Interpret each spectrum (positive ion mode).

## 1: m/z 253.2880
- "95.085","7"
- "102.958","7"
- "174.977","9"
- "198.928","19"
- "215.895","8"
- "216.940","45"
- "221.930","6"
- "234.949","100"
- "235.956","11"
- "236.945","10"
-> No confident match or formula. Eluted at 2.2 min.

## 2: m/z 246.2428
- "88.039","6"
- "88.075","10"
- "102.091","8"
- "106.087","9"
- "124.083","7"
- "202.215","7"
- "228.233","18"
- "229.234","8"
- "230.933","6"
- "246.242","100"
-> Ion formula C14H32NO2+; adduct and structure open. Eluted at 4.6 min.

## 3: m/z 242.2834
- "100.112","41" = C6H14N+
- "128.142","10"
- "130.159","32" = C8H20N+
- "142.158","100" = C9H20N+
- "143.160","13"
- "184.207","22" = C12H26N+
- "185.214","8"
- "186.222","55" = C12H28N+
- "216.088","8"
- "242.284","81" = precursor
-> Ion formula C16H36N+; adduct and structure open. Likely class: Organonitrogen compounds. This scan alone may not settle the call. Eluted at 4.9 min.

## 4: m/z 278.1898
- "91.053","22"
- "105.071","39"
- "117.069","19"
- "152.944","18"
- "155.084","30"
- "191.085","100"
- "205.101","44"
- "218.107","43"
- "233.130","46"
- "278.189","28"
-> Ion formula C20H24N+; adduct and structure open. Much of the strong signal is not assigned to this ion. Eluted at 4.9 min.

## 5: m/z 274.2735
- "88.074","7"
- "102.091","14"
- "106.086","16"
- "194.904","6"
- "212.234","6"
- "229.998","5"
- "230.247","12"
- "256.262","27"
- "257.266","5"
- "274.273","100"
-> Ion formula C16H36NO2+; adduct and structure open. Eluted at 5.4 min.

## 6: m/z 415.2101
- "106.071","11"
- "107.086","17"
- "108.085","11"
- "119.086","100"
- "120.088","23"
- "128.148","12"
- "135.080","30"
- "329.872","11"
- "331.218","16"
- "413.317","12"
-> C22H32NaO6+; most likely C22H32O6 as [M+Na]+. No structure assigned. Much of the strong signal is not assigned to this ion. Eluted at 5.9 min.

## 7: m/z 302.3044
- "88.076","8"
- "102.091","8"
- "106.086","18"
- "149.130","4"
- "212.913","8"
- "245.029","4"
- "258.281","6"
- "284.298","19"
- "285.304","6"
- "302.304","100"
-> Tentative composition C18H40NO2+. Eluted at 6.0 min.

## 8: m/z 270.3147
- "85.104","5"
- "102.133","4"
- "105.079","4"
- "119.053","4"
- "140.999","5"
- "186.221","42" = C12H28N+
- "187.222","12"
- "246.893","4"
- "255.226","4"
- "270.315","100" = precursor
-> Tentative composition C18H40N+. Likely class: Organonitrogen compounds. Eluted at 6.2 min.

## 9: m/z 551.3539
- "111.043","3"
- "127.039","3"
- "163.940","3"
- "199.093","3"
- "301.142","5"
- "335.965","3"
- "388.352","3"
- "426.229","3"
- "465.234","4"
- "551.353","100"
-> Tentative composition C29H52NaO8+. Another ion of the same compound would help confirm this. Eluted at 7.2 min.

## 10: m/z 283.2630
- "91.055","48" = C7H7+
- "93.070","65" = C7H9+
- "95.085","100" = C7H11+
- "97.102","37"
- "107.086","65" = C8H11+
- "109.102","91" = C8H13+
- "111.081","37" = C7H11O+
- "121.101","68" = C9H13+
- "135.117","38" = C10H15+
- "149.132","43" = C11H17+
-> C18H35O2+; most likely C18H34O2 as [M+H]+. No structure assigned. Eluted at 7.4 min.

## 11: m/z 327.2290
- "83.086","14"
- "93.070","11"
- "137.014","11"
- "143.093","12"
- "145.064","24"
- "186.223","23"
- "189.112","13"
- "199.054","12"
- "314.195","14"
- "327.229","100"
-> Tentative composition C20H32NaO2+. Eluted at 7.5 min.

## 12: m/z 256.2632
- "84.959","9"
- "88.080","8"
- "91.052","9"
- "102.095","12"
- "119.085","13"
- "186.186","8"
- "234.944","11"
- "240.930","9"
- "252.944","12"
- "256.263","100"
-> Tentative composition C16H34NO+. Eluted at 8.0 min.

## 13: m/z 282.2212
- "83.086","4"
- "133.092","6"
- "134.096","100" = C9H12N+
- "135.098","21"
- "201.084","5"
- "210.127","28" = C15H16N+
- "211.134","18"
- "225.147","4"
- "267.174","4"
- "282.221","87" = precursor
-> C20H28N+; most likely C20H27N as [M+H]+. No structure assigned. This scan alone may not settle the call. Eluted at 8.5 min.
Candidates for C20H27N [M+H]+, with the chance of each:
- Alverine, CCN(CCCc1ccccc1)CCCc1ccccc1 (8%)
- DBDPA, CC(C)(C)c1ccc(Nc2ccc(C(C)(C)C)cc2)cc1 (3%)
- other (89%)

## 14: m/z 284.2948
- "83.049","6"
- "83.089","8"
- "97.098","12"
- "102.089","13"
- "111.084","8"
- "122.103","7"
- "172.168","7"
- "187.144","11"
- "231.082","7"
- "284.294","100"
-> Tentative composition C18H38NO+. Eluted at 8.8 min.

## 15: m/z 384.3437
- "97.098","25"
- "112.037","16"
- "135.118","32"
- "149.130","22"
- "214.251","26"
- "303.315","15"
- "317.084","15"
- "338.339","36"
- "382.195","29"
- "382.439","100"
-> Mass differences fit CH2O2 to 338.339. Low-mass fragments fit 135.118 C10H15+. Eluted at 8.8 min.

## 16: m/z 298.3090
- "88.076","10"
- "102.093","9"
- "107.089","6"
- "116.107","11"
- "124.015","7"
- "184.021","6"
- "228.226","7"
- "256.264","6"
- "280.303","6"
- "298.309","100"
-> Tentative composition C19H40NO+. This scan alone may not settle the call. Eluted at 9.0 min.

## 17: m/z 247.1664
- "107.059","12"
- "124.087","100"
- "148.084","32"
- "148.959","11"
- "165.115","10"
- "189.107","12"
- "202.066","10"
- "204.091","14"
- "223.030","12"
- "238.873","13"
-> Tentative composition C12H19N6+. Much of the strong signal is not assigned to this ion. Eluted at 9.1 min.

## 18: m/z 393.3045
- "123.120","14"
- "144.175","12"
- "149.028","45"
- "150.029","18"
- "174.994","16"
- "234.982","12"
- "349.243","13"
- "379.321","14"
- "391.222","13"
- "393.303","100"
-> Low-mass fragments fit 144.175 C9H22N+. Eluted at 9.4 min.

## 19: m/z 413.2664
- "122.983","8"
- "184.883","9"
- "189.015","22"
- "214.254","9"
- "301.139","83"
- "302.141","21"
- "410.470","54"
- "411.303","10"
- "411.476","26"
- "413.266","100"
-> [M+Na]+ of C24H38O4; a weak lead is Dioctyl Phthalate, CCCCCCCCOC(=O)c1ccccc1C(=O)OCCCCCCCC or something close to it. Eluted at 9.5 min.

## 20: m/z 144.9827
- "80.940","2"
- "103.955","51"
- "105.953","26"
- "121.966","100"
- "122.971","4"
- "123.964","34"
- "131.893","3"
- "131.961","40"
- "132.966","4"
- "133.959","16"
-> Reads as inorganic or metal-containing ion. Eluted at 14.0 min.

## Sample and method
MS platform: maXis
Sample metadata: method: C18 reversed phase, positive mode, maXis Impact; run type: blank
Data set: Metabolome vs Metagenome Project
